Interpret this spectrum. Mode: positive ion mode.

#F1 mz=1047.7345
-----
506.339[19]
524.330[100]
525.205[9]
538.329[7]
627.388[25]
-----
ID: Ion formula C52H109N2O14P2+; adduct and structure open. A better scan would help confirm this. Some main peaks are unassigned, so the spectrum may be mixed. tR 547 s.

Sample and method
Instrument: LTQ Velos ETD
Method: LC-MS/MS lipidomics positive mode
Run type: pooled QC
Study: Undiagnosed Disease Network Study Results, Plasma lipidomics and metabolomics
